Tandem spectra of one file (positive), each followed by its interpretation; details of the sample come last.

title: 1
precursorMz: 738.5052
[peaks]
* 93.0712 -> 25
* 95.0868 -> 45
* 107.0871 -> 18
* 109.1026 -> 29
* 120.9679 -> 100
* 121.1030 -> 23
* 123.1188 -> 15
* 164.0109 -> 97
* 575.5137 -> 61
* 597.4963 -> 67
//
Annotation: C39H74NNaO8P+; most likely C39H74NO8P as [M+Na]+. No structure assigned. Elutes at 15.6 min.
Peaks:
597.4963: C34H71NaO4P+
575.5137: C34H72O4P+
120.9679: C2H2O4P+

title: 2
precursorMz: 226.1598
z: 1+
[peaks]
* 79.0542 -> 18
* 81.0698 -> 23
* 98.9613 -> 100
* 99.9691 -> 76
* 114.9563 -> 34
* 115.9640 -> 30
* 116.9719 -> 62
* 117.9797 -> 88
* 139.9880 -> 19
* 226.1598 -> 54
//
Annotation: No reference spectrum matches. No confident formula. Small ions: 81.0698 C6H9+, 79.0542 C6H7+. Elutes at 16.0 min.

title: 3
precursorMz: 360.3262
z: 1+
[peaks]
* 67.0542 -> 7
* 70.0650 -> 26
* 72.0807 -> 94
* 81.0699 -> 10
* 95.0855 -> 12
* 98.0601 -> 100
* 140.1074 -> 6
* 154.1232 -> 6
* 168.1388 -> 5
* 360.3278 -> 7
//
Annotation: A weak lead: FA 20:3 amide of pyrrolidine, C24H41NO, [M+H]+. Elutes at 16.4 min.
Peaks:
360.3278: C24H42NO+ (precursor)
168.1388: C10H18NO+
154.1232: C9H16NO+
140.1074: C8H14NO+
98.0601: C5H8NO+
95.0855: C7H11+
81.0699: C6H9+
72.0807: C4H10N+
70.0650: C4H8N+
67.0542: C5H7+

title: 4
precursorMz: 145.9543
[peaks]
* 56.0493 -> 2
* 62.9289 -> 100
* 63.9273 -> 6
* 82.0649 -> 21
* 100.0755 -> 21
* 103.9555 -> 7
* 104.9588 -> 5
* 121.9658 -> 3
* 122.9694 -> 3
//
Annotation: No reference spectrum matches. No confident formula. Elutes at 15.5 min.

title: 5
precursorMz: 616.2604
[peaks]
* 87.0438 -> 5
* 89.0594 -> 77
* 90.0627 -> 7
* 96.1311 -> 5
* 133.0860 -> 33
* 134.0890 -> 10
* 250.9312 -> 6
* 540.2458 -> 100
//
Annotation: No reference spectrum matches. No confident formula. Small ions: 133.0860 C6H13O3+, 89.0594 C4H9O2+, 87.0438 C4H7O2+. Elutes at 15.5 min.

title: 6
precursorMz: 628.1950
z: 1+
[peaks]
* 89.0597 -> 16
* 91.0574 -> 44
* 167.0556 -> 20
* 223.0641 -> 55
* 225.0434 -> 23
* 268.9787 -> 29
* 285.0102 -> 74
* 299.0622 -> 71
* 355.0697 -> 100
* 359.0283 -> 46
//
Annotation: Reads as siloxane background ion. Elutes at 16.1 min.

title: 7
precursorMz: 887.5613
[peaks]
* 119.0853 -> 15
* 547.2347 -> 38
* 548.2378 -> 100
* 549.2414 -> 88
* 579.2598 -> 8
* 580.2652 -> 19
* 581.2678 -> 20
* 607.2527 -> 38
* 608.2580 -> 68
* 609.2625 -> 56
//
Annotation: Ion formula probably C55H73N4O6+. What was isolated is the M+2 isotope of that ion. Elutes at 16.0 min.

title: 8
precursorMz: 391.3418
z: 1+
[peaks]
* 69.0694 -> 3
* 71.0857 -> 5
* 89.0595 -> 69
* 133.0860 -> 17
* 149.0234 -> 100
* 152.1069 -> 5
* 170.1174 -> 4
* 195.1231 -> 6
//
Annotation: Composition C22H47O5+; not identified further. Elutes at 16.5 min.

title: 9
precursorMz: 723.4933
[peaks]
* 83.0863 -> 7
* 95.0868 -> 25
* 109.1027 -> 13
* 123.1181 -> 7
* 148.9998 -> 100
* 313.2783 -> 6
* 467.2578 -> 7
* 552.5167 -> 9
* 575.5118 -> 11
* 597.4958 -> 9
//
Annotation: Ion formula probably C39H73NaO8P+. Elutes at 15.8 min.
Peaks:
83.0863: C6H11+
Candidates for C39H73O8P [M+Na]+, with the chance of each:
0.10 1-palmitoyl-2-linoleoyl-glycero-3-phosphoethanol, CCCCCC=CCC=CCCCCCCCC(=O)OC(COC(=O)CCCCCCCCCCCCCCC)COP(=O)(O)OCC
0.04 CCCCCC=CCC=CCCCCCCCC(=O)OCC(COP(=O)(O)OCC)OC(=O)CCCCCCCCCCCCCCC
0.86 other

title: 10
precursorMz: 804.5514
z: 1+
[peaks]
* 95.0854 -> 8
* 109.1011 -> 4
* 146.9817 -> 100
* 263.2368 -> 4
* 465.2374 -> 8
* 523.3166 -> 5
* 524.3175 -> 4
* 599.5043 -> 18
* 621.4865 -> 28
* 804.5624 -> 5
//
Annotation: A weak lead: PC 36:4, C44H80NO8P, [M+Na]+. Elutes at 15.7 min.
Peaks:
599.5043: C39H67O4+
465.2374: C23H39NaO6P+
263.2368: C18H31O+
146.9817: C2H5NaO4P+
109.1011: C8H13+
95.0854: C7H11+

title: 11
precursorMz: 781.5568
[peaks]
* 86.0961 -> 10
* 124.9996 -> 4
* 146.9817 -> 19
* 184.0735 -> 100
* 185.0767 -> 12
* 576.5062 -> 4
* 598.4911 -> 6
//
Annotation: A weak lead: PC 36:5, C44H78NO8P, [M+H]+. What was isolated is the M+1 isotope of that ion. Elutes at 15.5 min.

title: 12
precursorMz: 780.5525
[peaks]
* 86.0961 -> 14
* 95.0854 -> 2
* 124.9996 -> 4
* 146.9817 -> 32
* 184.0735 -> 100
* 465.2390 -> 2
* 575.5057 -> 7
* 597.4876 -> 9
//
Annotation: Probably PC 36:5, C44H78NO8P, as [M+H]+. Elutes at 15.6 min.
Peaks:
597.4876: C39H65O4+
184.0735: C5H15NO4P+
86.0961: C5H12N+

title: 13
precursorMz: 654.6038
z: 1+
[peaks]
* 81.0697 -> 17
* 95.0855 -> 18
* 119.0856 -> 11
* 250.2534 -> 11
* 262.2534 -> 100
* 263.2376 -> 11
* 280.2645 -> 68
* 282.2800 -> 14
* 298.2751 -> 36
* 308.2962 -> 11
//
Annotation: C40H80NO5+; most likely C40H79NO5 as [M+H]+. No structure assigned. Elutes at 16.3 min.
Peaks:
263.2376: C18H31O+
262.2534: C18H32N+
250.2534: C17H32N+
119.0856: C9H11+
95.0855: C7H11+
81.0697: C6H9+

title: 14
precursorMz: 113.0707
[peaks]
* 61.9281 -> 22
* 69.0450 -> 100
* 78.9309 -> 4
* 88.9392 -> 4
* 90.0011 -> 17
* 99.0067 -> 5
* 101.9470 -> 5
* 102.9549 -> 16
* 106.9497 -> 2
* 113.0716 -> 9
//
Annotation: [M+H]+ of C5H8N2O; best candidate, uncertain: OCCn1ccnc1. Elutes at 15.5 min.
Peaks:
113.0716: C5H9N2O+ (precursor)
69.0450: C3H5N2+
Candidates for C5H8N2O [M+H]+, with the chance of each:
0.58 OCCn1ccnc1
0.42 other

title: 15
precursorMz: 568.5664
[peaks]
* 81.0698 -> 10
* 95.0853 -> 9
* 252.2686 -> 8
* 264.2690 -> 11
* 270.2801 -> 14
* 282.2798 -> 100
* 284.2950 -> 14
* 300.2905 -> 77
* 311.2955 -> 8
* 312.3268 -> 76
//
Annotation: Probably Cer 36:0;O2, C36H73NO3, as [M+H]+. Elutes at 15.5 min.
Peaks:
312.3268: C20H42NO+
300.2905: C18H38NO2+
284.2950: C18H38NO+
282.2798: C18H36NO+
264.2690: C18H34N+
252.2686: C17H34N+
95.0853: C7H11+
81.0698: C6H9+

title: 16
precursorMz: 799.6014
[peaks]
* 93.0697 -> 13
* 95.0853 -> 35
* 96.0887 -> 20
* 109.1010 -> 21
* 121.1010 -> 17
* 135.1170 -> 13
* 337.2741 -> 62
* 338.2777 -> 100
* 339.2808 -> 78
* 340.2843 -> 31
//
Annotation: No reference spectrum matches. No confident formula. Small ions: 135.1170 C10H15+, 121.1010 C9H13+, 109.1010 C8H13+, 95.0853 C7H11+, 93.0697 C7H9+. Elutes at 15.4 min.

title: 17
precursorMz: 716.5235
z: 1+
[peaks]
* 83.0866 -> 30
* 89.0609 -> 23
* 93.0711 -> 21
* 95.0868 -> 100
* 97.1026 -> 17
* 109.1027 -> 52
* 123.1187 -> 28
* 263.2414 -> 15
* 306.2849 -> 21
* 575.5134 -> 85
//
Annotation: Composition C39H75NO8P+; not identified further. Elutes at 15.5 min.

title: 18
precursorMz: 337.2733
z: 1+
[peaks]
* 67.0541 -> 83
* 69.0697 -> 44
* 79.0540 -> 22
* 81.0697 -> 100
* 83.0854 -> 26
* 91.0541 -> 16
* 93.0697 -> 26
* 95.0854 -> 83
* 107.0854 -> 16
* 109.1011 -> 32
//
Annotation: A weak lead: MG 18:2, C21H38O4, [M+H-H2O]+. Elutes at 15.4 min.
Peaks:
109.1011: C8H13+
107.0854: C8H11+
95.0854: C7H11+
93.0697: C7H9+
91.0541: C7H7+
83.0854: C6H11+
81.0697: C6H9+
79.0540: C6H7+
69.0697: C5H9+
67.0541: C5H7+

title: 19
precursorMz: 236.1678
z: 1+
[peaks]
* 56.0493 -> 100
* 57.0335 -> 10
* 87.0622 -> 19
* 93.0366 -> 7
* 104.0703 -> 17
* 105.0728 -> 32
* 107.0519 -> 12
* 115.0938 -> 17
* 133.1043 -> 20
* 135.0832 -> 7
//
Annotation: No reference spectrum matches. Formula candidates: C11H26NO2S+ (score 0.75, explains 77%). Top candidate: [M+H]+ of C11H25NO2S. If C11H26NO2S+: peaks explained: 135.0832 C6H15OS+, 133.1043 C7H17S+, 107.0519 C4H11OS+, 105.0728 C5H13S+, 104.0703 C4H10NO2+, 93.0366 C3H9OS+, 57.0335 C3H5O+, 56.0493 C3H6N+. Elutes at 15.8 min.

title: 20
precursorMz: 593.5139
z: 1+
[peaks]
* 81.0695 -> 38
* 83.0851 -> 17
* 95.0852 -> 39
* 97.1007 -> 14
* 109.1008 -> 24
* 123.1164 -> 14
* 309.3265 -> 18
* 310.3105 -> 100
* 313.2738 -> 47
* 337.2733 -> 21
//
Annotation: Ion formula probably C37H69O5+. Elutes at 15.9 min.
Peaks:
337.2733: C21H37O3+
313.2738: C19H37O3+
123.1164: C9H15+
109.1008: C8H13+
97.1007: C7H13+
95.0852: C7H11+
83.0851: C6H11+
81.0695: C6H9+

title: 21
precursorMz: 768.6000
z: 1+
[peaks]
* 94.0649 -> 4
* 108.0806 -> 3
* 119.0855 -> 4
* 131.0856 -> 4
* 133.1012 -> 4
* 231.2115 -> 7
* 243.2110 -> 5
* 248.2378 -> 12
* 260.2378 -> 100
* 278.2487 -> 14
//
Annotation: A weak lead: HexCer 38:3;O3, C44H81NO9, [M+H]+. Elutes at 16.3 min.
Peaks:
260.2378: C18H30N+
248.2378: C17H30N+
243.2110: C18H27+
231.2115: C17H27+
119.0855: C9H11+
94.0649: C6H8N+

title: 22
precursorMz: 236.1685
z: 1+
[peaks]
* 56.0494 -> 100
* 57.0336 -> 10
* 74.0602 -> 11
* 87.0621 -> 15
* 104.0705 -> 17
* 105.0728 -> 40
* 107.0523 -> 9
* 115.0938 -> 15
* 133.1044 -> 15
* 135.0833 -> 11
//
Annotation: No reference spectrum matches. Formula candidates: C11H26NO2S+ (score 0.35, explains 73%). Small ions: 104.0705 C4H10NO2+, 74.0602 C3H8NO+. Elutes at 16.6 min.

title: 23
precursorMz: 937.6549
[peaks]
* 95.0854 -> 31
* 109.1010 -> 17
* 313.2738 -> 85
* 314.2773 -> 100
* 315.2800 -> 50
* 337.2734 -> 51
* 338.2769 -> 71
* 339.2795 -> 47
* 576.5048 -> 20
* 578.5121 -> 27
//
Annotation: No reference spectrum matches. No confident formula. Small ions: 109.1010 C8H13+, 95.0854 C7H11+. Elutes at 15.9 min.

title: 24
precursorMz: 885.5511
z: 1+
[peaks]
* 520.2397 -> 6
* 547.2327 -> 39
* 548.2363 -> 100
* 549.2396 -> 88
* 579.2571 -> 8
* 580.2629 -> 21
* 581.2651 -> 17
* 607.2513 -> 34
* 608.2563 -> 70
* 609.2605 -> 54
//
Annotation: Ion formula probably C55H73N4O6+. Much of the strong signal is not assigned to this ion. Elutes at 16.1 min.

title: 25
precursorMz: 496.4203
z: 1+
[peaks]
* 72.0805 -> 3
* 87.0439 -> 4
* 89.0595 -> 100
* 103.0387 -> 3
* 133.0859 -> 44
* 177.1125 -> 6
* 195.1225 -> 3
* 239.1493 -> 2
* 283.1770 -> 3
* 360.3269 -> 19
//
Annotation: C26H58NO7+; most likely C26H54O7 as [M+NH4]+. No structure assigned. Elutes at 16.5 min.
Candidates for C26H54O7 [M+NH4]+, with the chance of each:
0.30 3,6,9,12,15,18-Hexaoxadotriacontan-1-ol, CCCCCCCCCCCCCCOCCOCCOCCOCCOCCOCCO
0.07 CCCCCCCCCCCCC(C)OCCOCCOCCOCCOCCOCCO (in silico)
0.63 other

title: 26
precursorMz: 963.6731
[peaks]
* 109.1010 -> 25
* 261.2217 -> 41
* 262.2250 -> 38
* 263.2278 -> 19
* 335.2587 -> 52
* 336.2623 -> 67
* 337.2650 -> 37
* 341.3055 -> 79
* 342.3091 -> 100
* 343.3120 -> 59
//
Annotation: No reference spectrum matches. No confident formula. Small ions: 109.1010 C8H13+. Elutes at 16.4 min.

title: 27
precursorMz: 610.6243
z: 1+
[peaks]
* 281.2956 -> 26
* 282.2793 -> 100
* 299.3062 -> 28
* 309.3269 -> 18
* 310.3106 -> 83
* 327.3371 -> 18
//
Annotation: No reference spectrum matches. Formula candidates: C38H80N3O2+ (score 0.78, explains 83%). Top candidate: [M+H]+ of C38H79N3O2. If C38H80N3O2+: fragment formulas: 327.3371 C20H43N2O+, 310.3106 C20H40NO+, 309.3269 C20H41N2+, 299.3062 C18H39N2O+, 282.2793 C18H36NO+, 281.2956 C18H37N2+. Elutes at 16.5 min.

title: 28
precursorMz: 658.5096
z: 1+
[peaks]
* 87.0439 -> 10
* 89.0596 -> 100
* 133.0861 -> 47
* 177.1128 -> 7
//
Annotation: C33H72NO11+; most likely C33H68O11 as [M+NH4]+. No structure assigned. Class: Organooxygen compounds. Elutes at 16.0 min.
Peaks:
177.1128: C8H17O4+
133.0861: C6H13O3+
89.0596: C4H9O2+
87.0439: C4H7O2+
Candidates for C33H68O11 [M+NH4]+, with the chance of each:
0.23 C13-Alcohol-10-ethoxylate, CCCCCCCCCCCCCOCCOCCOCCOCCOCCOCCOCCOCCOCCOCCO
0.20 CCCCCCCCCCCC(C)OCCOCCOCCOCCOCCOCCOCCOCCOCCOCCO
0.05 CC(C)CCCCCCCCCCOCCOCCOCCOCCOCCOCCOCCOCCOCCOCCO
0.52 other

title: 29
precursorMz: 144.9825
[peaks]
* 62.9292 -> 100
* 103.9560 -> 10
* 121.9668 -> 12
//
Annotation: Reads as inorganic or metal-containing ion. Elutes at 16.6 min.

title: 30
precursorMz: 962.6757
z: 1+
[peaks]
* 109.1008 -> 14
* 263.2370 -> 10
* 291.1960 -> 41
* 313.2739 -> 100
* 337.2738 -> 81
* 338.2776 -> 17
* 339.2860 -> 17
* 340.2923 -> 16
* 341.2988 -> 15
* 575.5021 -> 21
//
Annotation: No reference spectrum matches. No confident formula. Small ions: 109.1008 C8H13+. Elutes at 15.8 min.

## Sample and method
Organism or sample type: Piper
Instrument: Orbitrap ID-X
Preparation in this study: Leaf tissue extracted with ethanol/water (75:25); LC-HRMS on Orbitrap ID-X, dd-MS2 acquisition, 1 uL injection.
Material: leaf
Method: LC-HRMS Orbitrap ID-X, dd-MS2, 1 uL injection
Extract: ethanol/water 75:25
Study: Piper Plants LC-HRMS Screening
